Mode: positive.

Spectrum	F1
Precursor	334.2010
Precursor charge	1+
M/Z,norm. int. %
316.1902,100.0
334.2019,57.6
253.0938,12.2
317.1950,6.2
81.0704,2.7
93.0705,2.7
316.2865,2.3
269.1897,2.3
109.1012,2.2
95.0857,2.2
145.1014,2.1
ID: [M+H]+ of C19H27NO4; best candidate, uncertain: Drotebanol, COc1ccc2c(c1OC)C13CCN(C)C(C2)C1(O)CCC(O)C3. Confidence 0.59. Eluted at 2.9 min.
Annotated peaks: 316.1902 C19H26NO3+ (loss of H2O) | 334.2019 C19H28NO4+ precursor
Structure candidates for C19H27NO4 [M+H]+, most likely first: Drotebanol, COc1ccc2c(c1OC)C13CCN(C)C(C2)C1(O)CCC(O)C3 0.59 | something else 0.41

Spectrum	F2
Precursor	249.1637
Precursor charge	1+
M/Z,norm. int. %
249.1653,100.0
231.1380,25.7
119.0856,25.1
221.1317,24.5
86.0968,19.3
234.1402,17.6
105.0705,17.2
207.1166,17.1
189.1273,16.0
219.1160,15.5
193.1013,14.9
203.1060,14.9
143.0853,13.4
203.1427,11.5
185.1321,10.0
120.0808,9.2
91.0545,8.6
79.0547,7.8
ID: Losses from the precursor: C2H4 to 221.1317, C3H6 to 207.1166, C4H8 to 193.1013. Fragments with one fitting formula: 143.0853 C11H11+, 119.0856 C9H11+, 105.0705 C8H9+, 91.0545 C7H7+, 86.0968 C5H12N+, 79.0547 C6H7+. No confident formula. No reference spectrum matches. Eluted at 2.9 min.

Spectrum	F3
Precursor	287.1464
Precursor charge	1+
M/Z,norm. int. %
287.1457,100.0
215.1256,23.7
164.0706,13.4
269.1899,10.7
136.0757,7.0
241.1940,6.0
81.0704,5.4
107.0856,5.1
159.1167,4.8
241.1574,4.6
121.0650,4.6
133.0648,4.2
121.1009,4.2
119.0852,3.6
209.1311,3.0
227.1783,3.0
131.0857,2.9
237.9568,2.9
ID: Tentative composition C12H24NaO6+. Confidence 0.53. Eluted at 3.0 min.
Annotated peaks: 81.0704 C6H9+ | 107.0856 C8H11+ (loss of C4H13NaO6) | 119.0852 C9H11+ (loss of C3H13NaO6) | 121.0650 C8H9O+ (loss of C4H15NaO5) | 121.1009 C9H13+ (loss of C3H11NaO6) | 131.0857 C10H11+ (loss of C2H13NaO6) | 133.0648 C9H9O+ (loss of C3H15NaO5) | 215.1256 C9H20NaO4+ (loss of C3H4O2) | 287.1457 C12H24NaO6+ precursor

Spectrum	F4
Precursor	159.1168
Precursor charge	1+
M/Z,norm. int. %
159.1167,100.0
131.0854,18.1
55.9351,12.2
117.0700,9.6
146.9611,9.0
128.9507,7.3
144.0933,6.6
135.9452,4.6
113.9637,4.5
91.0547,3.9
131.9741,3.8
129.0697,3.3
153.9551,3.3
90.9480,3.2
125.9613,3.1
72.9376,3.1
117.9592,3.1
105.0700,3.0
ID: Losses from the precursor: C2H4 to 131.0854, C3H6 to 117.0700, C5H8 to 91.0547. Fragments with one fitting formula: 131.0854 C10H11+, 129.0697 C10H9+, 117.0700 C9H9+, 105.0700 C8H9+, 91.0547 C7H7+. No confident formula. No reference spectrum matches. Eluted at 3.0 min.

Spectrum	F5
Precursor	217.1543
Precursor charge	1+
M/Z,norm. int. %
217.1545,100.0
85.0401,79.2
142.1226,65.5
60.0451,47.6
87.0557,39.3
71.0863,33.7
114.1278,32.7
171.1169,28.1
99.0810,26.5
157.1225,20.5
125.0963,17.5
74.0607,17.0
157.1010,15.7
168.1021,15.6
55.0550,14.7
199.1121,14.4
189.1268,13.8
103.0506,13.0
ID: Ion C10H21N2O3+, likely [M+H]+ of C10H20N2O3; structure open. Confidence 0.85. Eluted at 3.0 min.
Annotated peaks: 55.0550 C4H7+ (loss of C6H14N2O3) | 60.0451 C2H6NO+ (loss of C8H15NO2) | 71.0863 C5H11+ (loss of C5H10N2O3) | 74.0607 C3H8NO+ (loss of C7H13NO2) | 85.0401 C3H5N2O+ (loss of C7H16O2) | 87.0557 C3H7N2O+ (loss of C7H14O2) | 99.0810 C6H11O+ (loss of C4H10N2O2) | 103.0506 C3H7N2O2+ (loss of C7H14O) | 114.1278 C7H16N+ (loss of C3H5NO3) | 125.0963 C8H13O+ (loss of C2H8N2O2) | 142.1226 C8H16NO+ (loss of C2H5NO2) | 157.1225 C9H17O2+ (loss of CH4N2O) | 168.1021 C9H14NO2+ (loss of CH7NO) | 217.1545 C10H21N2O3+ precursor

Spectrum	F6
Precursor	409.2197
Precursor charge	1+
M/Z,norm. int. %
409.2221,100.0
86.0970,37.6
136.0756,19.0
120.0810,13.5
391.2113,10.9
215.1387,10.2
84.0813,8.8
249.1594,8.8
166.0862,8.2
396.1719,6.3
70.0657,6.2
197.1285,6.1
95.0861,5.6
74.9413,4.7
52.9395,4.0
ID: Fragments with one fitting formula: 136.0756 C8H10NO+, 120.0810 C8H10N+, 95.0861 C7H11+, 86.0970 C5H12N+, 84.0813 C5H10N+, 70.0657 C4H8N+. No confident formula. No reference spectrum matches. Eluted at 3.0 min.

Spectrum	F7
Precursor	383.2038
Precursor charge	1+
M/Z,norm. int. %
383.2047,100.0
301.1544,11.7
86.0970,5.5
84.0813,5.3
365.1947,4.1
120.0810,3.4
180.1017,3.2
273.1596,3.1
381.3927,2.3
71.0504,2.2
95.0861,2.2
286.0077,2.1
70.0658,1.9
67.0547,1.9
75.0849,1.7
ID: Losses from the precursor: H2O to 365.1947. Fragments with one fitting formula: 120.0810 C8H10N+, 95.0861 C7H11+, 86.0970 C5H12N+, 84.0813 C5H10N+, 67.0547 C5H7+. No confident formula. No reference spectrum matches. Eluted at 3.0 min.

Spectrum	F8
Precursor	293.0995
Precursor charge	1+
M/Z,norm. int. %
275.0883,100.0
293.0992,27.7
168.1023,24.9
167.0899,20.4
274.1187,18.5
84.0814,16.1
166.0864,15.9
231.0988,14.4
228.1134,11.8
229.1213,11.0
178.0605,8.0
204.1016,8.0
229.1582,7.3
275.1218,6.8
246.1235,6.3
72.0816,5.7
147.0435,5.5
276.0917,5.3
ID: Losses from the precursor: H2O to 275.0883. Fragments with one fitting formula: 84.0814 C5H10N+. No confident formula. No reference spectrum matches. Eluted at 3.0 min.

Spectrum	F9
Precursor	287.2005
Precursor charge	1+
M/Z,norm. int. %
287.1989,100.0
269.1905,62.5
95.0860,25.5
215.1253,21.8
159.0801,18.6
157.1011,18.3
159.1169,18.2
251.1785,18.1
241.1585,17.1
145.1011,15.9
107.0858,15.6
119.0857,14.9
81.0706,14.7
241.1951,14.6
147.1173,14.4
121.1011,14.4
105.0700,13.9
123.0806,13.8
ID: Losses from the precursor: H2O to 269.1905, CH2O2 to 241.1951, C2H6O to 241.1585. Fragments with one fitting formula: 159.1169 C12H15+, 157.1011 C12H13+, 147.1173 C11H15+, 145.1011 C11H13+, 123.0806 C8H11O+, 121.1011 C9H13+, 119.0857 C9H11+, 107.0858 C8H11+, 105.0700 C8H9+, 95.0860 C7H11+. No confident formula. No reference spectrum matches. Eluted at 3.0 min.

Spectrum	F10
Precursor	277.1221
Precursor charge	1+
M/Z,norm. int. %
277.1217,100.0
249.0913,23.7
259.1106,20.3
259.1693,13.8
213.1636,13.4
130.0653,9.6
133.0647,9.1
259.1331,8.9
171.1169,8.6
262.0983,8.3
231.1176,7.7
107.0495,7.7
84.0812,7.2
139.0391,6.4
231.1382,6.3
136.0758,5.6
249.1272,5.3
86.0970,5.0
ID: Losses from the precursor: CO to 249.1272, C2H4 to 249.0913, CH2O2 to 231.1176. Fragments with one fitting formula: 171.1169 C13H15+, 130.0653 C9H8N+, 107.0495 C7H7O+, 86.0970 C5H12N+, 84.0812 C5H10N+. No confident formula. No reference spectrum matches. Eluted at 3.0 min.

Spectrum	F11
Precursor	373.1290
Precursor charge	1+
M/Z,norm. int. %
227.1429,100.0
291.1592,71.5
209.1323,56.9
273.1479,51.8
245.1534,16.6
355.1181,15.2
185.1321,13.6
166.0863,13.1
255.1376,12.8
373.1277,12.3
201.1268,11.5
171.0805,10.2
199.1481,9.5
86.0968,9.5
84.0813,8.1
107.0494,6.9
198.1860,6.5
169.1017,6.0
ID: Losses from the precursor: H2O to 355.1181. Fragments with one fitting formula: 169.1017 C13H13+, 107.0494 C7H7O+, 86.0968 C5H12N+, 84.0813 C5H10N+. No confident formula. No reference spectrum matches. Eluted at 3.0 min.

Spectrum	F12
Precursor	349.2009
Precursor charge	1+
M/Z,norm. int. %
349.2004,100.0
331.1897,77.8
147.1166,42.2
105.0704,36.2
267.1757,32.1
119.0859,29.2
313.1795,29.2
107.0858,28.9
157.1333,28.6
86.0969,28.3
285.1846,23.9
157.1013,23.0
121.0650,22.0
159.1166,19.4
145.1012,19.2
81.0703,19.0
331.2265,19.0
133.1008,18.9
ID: Losses from the precursor: 2 H2O to 313.1795, CH2O2 + H2O to 285.1846. Fragments with one fitting formula: 159.1166 C12H15+, 157.1333 C8H17N2O+, 157.1013 C12H13+, 147.1166 C11H15+, 145.1012 C11H13+, 133.1008 C10H13+, 121.0650 C8H9O+, 119.0859 C9H11+, 107.0858 C8H11+, 105.0704 C8H9+, 86.0969 C5H12N+, 81.0703 C6H9+. No confident formula. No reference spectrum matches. Eluted at 3.0 min.

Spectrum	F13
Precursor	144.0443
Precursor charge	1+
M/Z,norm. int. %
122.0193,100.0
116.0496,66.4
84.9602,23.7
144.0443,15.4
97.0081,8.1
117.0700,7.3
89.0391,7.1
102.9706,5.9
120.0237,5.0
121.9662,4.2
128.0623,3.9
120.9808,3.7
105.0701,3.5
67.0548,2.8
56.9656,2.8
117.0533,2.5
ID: Ion formula C9H6NO+; adduct and structure open. Much of the strong signal is not assigned to this ion. Eluted at 3.1 min.

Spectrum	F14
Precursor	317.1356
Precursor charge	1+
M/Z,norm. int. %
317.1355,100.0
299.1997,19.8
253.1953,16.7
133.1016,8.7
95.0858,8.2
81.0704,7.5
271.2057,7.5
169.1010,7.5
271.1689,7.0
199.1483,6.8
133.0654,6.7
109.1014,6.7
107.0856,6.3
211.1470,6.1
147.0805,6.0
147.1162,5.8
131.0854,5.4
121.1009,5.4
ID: Fragments with one fitting formula: 133.1016 C10H13+, 131.0854 C10H11+, 121.1009 C9H13+, 109.1014 C8H13+, 107.0856 C8H11+, 95.0858 C7H11+, 81.0704 C6H9+. No confident formula. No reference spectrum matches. Eluted at 3.1 min.

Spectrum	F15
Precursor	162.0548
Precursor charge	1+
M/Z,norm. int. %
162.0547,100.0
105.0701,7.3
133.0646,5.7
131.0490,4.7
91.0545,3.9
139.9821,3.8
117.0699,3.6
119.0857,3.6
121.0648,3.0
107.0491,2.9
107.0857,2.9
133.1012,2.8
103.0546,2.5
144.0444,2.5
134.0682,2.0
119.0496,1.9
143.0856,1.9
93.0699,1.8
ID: Tentative composition C9H8NO2+. Eluted at 3.1 min.

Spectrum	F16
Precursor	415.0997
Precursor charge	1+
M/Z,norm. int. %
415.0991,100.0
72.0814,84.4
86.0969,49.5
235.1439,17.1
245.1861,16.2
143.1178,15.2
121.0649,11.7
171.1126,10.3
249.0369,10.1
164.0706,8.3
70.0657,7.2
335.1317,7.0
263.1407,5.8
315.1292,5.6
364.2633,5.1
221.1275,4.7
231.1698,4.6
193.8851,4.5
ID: Fragments with one fitting formula: 143.1178 C7H15N2O+, 121.0649 C8H9O+, 86.0969 C5H12N+, 72.0814 C4H10N+, 70.0657 C4H8N+. No confident formula. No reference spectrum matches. Eluted at 3.1 min.

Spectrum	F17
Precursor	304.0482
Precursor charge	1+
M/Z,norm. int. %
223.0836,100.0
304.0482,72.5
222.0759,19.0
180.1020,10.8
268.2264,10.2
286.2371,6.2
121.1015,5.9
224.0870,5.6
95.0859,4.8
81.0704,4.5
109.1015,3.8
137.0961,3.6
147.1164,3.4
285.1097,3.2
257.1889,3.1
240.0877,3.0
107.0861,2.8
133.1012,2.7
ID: Tentative formulas, best first: C11H14NO7S+, score 0.68. The first would be C11H13NO7S as [M+H]+. Under C11H14NO7S+: main product ions: 222.0759 C11H12NO4+, 180.1020 C10H14NO2+, 121.1015 C9H13+, 95.0859 C7H11+, 81.0704 C6H9+. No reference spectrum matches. Eluted at 3.1 min.

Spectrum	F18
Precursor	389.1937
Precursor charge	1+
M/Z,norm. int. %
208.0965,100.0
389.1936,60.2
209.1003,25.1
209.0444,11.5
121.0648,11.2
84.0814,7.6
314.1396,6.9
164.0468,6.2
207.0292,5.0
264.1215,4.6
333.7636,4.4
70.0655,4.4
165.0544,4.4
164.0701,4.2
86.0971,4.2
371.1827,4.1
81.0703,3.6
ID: Tentative composition C20H30NaO6+. This scan alone may not settle the call. Eluted at 3.1 min.

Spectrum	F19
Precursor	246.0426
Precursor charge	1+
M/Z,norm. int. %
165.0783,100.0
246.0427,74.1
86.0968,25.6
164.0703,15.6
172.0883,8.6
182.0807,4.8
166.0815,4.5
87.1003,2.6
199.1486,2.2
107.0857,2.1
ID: Tentative formulas, best first: C9H12NO5S+, score 0.72. The first would be C9H11NO5S as [M+H]+. Under C9H12NO5S+: main product ions: 182.0807 C9H12NO3+, 164.0703 C9H10NO2+. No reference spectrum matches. Eluted at 3.1 min.

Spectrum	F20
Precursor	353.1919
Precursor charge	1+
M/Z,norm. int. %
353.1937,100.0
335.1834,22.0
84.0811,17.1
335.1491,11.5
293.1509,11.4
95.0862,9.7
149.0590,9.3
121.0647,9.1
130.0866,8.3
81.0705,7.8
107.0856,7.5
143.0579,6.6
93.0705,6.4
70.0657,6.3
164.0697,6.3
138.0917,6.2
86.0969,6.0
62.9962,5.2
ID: Fragments with one fitting formula: 138.0917 C8H12NO+, 130.0866 C6H12NO2+, 121.0647 C8H9O+, 107.0856 C8H11+, 95.0862 C7H11+, 93.0705 C7H9+, 86.0969 C5H12N+, 84.0811 C5H10N+, 81.0705 C6H9+, 70.0657 C4H8N+. No confident formula. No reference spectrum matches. Eluted at 3.1 min.

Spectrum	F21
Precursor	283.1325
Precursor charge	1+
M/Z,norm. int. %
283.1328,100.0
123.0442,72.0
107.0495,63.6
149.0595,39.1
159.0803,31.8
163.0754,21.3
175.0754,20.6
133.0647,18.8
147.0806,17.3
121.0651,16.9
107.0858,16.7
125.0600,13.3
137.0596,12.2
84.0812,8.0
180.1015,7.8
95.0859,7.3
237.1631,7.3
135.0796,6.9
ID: Fragments with one fitting formula: 125.0600 C7H9O2+, 123.0442 C7H7O2+, 121.0651 C8H9O+, 107.0858 C8H11+, 107.0495 C7H7O+, 95.0859 C7H11+, 84.0812 C5H10N+. No confident formula. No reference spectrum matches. Eluted at 3.1 min.

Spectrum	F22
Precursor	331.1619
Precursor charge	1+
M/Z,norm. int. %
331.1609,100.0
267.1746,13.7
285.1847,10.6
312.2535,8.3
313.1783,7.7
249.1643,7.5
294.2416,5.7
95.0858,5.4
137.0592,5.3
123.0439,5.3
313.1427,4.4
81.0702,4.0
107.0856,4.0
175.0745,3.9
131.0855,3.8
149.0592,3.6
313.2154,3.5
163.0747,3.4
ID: Fragments with one fitting formula: 131.0855 C10H11+, 123.0439 C7H7O2+, 107.0856 C8H11+, 95.0858 C7H11+, 81.0702 C6H9+. No confident formula. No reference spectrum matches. Eluted at 3.1 min.

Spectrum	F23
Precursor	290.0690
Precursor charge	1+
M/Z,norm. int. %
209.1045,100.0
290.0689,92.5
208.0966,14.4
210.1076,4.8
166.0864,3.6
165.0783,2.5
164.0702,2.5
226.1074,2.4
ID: Tentative formulas, best first: C11H16NO6S+, score 0.86. The first would be C11H15NO6S as [M+H]+. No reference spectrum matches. Eluted at 3.1 min.

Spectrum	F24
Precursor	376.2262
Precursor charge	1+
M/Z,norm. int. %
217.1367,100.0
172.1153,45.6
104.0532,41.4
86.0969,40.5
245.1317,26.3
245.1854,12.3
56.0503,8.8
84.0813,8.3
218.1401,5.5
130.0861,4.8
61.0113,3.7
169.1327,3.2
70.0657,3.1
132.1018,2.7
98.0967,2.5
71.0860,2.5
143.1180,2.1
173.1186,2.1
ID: Ion C17H34N3O4S+, likely [M+H]+ of C17H33N3O4S; structure open. This scan alone may not settle the call. Confidence 0.92. Eluted at 3.1 min.
Annotated peaks: 56.0503 C3H6N+ | 84.0813 C5H10N+ | 86.0969 C5H12N+ | 104.0532 C4H10NS+ | 130.0861 C6H12NO2+ | 172.1153 C9H18NS+ | 217.1367 C10H21N2OS+ (loss of C7H13NO3) | 245.1317 C11H21N2O2S+ (loss of C6H13NO2) | 245.1854 C12H25N2O3+ (loss of C5H9NOS)

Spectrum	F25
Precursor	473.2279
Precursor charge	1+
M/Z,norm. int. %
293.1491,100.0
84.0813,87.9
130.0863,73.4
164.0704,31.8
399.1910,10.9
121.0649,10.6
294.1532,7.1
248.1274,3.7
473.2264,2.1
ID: Tentative formulas, best first: C25H33N2O7+, score 0.80. Under C25H33N2O7+: main product ions: 399.1910 C22H27N2O5+, 293.1491 C15H21N2O4+, 164.0704 C9H10NO2+, 130.0863 C6H12NO2+, 121.0649 C8H9O+, 84.0813 C5H10N+. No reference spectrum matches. Eluted at 3.1 min.

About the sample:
Organism: Rattus norvegicus
Mass spectrometer: Q Exactive
Preparation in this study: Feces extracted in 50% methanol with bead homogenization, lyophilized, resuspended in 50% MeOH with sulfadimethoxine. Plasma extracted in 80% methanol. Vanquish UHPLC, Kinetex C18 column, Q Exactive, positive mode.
Material: feces
Latitude and longitude as deposited: 42.06 N, 87.67 W
Time: time point 2
Extract: methanol-water methanol-water (1:1)
Method: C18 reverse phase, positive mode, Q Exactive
Treatment: prebiotic diet (GOS and polydextrose)
Strain: Sprague Dawley
Title: ONR Primary - Stool and Plasma
